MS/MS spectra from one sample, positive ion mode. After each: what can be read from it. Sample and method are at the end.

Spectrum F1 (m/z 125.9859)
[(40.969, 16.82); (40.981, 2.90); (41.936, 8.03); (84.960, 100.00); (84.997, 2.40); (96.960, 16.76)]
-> Likely inorganic or metal-containing ion. Confidence 0.80. It comes off at 0.1 min.

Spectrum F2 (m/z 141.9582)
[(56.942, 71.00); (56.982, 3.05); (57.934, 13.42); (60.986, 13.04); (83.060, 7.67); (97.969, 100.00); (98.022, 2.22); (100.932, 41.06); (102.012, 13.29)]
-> Likely inorganic or metal-containing ion. Confidence 0.80. It comes off at 0.1 min.

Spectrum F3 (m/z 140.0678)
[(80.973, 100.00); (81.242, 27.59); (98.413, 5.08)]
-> Likely inorganic or metal-containing ion. A better scan would help confirm this. Confidence 0.78. It comes off at 0.2 min.

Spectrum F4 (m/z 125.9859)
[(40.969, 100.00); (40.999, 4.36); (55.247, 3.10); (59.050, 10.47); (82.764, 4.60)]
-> Likely inorganic or metal-containing ion. A better scan would help confirm this. Confidence 0.69. It comes off at 0.2 min.

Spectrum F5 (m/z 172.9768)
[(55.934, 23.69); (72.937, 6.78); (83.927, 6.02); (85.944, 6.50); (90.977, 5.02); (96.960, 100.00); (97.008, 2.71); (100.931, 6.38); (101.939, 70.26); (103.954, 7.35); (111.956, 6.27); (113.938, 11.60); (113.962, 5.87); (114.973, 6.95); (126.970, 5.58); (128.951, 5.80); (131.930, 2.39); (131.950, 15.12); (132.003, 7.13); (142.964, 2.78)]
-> Likely inorganic or metal-containing ion. Confidence 0.80. It comes off at 0.3 min.

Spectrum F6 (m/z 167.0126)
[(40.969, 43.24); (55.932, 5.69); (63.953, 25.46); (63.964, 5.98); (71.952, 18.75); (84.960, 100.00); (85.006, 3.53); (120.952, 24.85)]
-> Likely inorganic or metal-containing ion. A better scan would help confirm this. Confidence 0.77. It comes off at 0.4 min.

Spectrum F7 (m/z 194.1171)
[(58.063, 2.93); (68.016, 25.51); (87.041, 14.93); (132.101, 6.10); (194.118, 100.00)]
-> Best ion formula, uncertain: C11H16NO2+. It comes off at 0.4 min.

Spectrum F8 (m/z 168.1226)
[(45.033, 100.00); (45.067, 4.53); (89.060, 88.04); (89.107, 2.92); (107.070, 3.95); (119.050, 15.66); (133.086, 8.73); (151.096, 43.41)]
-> [M+NH4]+ of C6H14O4, probably Triethylene glycol, OCCOCCOCCO. Class: Organooxygen compounds. Confidence 0.78. It comes off at 0.6 min.
Peak formulas, by exact mass: 45.033: C2H5O+; 89.060: C4H9O2+ (C2H9NO2 lost); 133.086: C6H13O3+ (H2O + NH3 lost); 151.096: C6H15O4+ (NH3 lost)
Ranked candidates for C6H14O4 [M+NH4]+: Triethylene glycol, OCCOCCOCCO 0.78; not listed 0.22

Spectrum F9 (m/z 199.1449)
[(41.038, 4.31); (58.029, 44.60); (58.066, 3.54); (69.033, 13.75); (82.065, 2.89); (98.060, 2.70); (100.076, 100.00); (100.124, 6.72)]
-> Best ion formula, uncertain: C10H19N2O2+. The call may need more than this one scan. Confidence 0.78. It comes off at 0.6 min.
Peak formulas, by exact mass: 41.038: C3H5+; 58.029: C2H4NO+; 69.033: C4H5O+; 100.076: C5H10NO+ (C5H9NO lost)

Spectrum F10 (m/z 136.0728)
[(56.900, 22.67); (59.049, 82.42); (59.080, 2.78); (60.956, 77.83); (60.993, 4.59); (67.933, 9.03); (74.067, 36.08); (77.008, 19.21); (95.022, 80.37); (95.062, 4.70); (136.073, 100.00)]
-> The ion is C6H11NNaO+. Another ion of the same compound would help confirm this. Some main peaks are unassigned, so the spectrum may be mixed. It comes off at 0.8 min.

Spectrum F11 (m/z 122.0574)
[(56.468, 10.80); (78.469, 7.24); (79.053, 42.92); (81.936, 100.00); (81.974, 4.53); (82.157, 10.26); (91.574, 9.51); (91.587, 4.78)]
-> Best ion formula, uncertain: C5H9NNaO+. Some main peaks are unassigned, so the spectrum may be mixed. It comes off at 0.9 min.

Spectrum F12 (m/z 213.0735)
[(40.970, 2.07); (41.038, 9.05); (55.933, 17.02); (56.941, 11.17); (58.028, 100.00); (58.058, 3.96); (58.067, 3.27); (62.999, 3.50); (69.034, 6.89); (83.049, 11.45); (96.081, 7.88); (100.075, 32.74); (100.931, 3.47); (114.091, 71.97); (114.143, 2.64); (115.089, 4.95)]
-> Low-mass fragments fit 58.028 C2H4NO+, 41.038 C3H5+. It comes off at 1.0 min.

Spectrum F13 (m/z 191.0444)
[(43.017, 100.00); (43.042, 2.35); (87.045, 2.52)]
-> Best ion formula, uncertain: C9H7N2O3+. Confidence 0.60. It comes off at 1.1 min.
Peak formulas, by exact mass: 43.017: C2H3O+
Ranked candidates for C9H6N2O3 [M+H]+: Nitroxoline, O=[N+]([O-])c1ccc(O)c2ncccc12 0.48; not listed 0.52

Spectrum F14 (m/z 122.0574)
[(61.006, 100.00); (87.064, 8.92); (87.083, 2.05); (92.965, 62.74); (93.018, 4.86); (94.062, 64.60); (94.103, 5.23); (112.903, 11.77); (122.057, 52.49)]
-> Best ion formula, uncertain: C5H9NNaO+. Confidence 0.51. It comes off at 1.2 min.
Peak formulas, by exact mass: 94.062: C4H9NNa+ (CO lost); 122.057: C5H9NNaO+ precursor
Ranked candidates for C5H9NO [M+Na]+: 3-propan-2-ylaziridin-2-one, CC(C)C1NC1=O 0.11; not listed 0.89

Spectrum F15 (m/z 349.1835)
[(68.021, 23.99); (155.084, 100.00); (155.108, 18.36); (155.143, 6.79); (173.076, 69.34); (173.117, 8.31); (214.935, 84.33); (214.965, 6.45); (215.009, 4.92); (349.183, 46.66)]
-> The ion is C14H30NaO8+. Another ion of the same compound would help confirm this. Some main peaks are unassigned, so the spectrum may be mixed. It comes off at 1.2 min.

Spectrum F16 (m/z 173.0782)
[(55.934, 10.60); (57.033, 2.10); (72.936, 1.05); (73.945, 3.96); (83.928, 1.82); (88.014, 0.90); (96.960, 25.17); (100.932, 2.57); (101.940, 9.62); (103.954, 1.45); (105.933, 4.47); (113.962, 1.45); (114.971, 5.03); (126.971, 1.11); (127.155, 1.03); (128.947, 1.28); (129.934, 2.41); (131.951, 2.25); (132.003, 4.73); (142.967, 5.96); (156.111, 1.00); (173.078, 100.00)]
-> Likely inorganic or metal-containing ion. Confidence 0.80. It comes off at 1.2 min.

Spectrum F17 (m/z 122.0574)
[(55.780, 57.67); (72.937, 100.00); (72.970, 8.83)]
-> Best ion formula, uncertain: C5H9NNaO+. A better scan would help confirm this. Some main peaks are unassigned, so the spectrum may be mixed. It comes off at 1.3 min.

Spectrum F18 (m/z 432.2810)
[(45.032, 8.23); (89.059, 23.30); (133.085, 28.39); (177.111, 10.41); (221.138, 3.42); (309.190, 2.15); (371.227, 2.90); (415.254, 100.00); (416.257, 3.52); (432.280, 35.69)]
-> Likely Nonaethylene glycol, OCCOCCOCCOCCOCCOCCOCCOCCOCCO or a close isomer (C18H38O10, [M+NH4]+). Class: Organooxygen compounds. Confidence 0.84. It comes off at 1.3 min.
Peak formulas, by exact mass: 45.032: C2H5O+; 89.059: C4H9O2+; 133.085: C6H13O3+; 177.111: C8H17O4+; 415.254: C18H39O10+ (NH3 lost); 432.280: C18H42NO10+ precursor
Ranked candidates for C18H38O10 [M+NH4]+: Nonaethylene glycol, OCCOCCOCCOCCOCCOCCOCCOCCOCCO 0.50; not listed 0.50

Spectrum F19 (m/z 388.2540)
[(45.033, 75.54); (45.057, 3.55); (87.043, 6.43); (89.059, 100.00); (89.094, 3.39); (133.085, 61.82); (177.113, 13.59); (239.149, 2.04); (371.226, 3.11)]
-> [M+NH4]+ of C16H34O9, probably Octaethylene glycol, OCCOCCOCCOCCOCCOCCOCCOCCO. Class: Organooxygen compounds. Confidence 0.87. It comes off at 1.3 min.
Peak formulas, by exact mass: 45.033: C2H5O+; 87.043: C4H7O2+; 89.059: C4H9O2+; 133.085: C6H13O3+; 177.113: C11H15NO+•
Ranked candidates for C16H34O9 [M+NH4]+: Octaethylene glycol, OCCOCCOCCOCCOCCOCCOCCOCCO 0.87; not listed 0.13

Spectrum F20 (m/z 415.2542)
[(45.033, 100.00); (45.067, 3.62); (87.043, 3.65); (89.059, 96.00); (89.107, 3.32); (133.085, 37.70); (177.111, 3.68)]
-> Best ion formula, uncertain: C18H39O10+. Class: Organooxygen compounds. Confidence 0.83. It comes off at 1.4 min.
Peak formulas, by exact mass: 45.033: C2H5O+; 89.059: C4H9O2+; 133.085: C6H13O3+

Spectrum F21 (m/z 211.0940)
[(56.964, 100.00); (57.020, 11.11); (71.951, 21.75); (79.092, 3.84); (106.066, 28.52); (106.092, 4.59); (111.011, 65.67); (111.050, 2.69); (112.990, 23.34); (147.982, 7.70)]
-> Best ion formula, uncertain: C9H16NaO4+. A better scan would help confirm this. Some main peaks are unassigned, so the spectrum may be mixed. It comes off at 1.5 min.

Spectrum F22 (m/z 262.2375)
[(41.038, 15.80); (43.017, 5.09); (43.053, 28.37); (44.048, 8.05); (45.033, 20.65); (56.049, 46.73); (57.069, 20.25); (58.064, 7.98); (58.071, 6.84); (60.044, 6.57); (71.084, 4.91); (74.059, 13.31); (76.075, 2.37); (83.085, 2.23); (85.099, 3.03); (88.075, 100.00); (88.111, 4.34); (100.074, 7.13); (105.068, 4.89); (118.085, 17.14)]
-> Likely formula C14H31NO3 ([M+H]+, ion C14H32NO3+). Confidence 0.90. It comes off at 1.5 min.
Peak formulas, by exact mass: 41.038: C3H5+; 43.017: C2H3O+; 43.053: C3H7+; 45.033: C2H5O+; 56.049: C3H6N+; 57.069: C4H9+; 58.064: C3H8N+; 60.044: C2H6NO+; 74.059: C3H8NO+; 88.075: C4H10NO+; 88.111: C5H14N+; 100.074: C5H10NO+; 118.085: C5H12NO2+
Ranked candidates for C14H31NO3 [M+H]+: 2-[3-heptoxypropyl(2-hydroxyethyl)amino]ethanol, CCCCCCCOCCCN(CCO)CCO 0.05; 2-[2-(2-hydroxyethoxy)ethyl-octylamino]ethanol, CCCCCCCCN(CCO)CCOCCO 0.05; OCCCCCCCCCCN(CCO)CCO (in silico) 0.03; not listed 0.87

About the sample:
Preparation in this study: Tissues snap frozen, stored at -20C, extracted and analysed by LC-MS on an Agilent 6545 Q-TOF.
This injection: run type: standard; material: thapsigargicin
Project: Thapsia Chemical Defense
Keywords: Thapsia, Chemical defense, Thapsigargin, Nortrilobolide
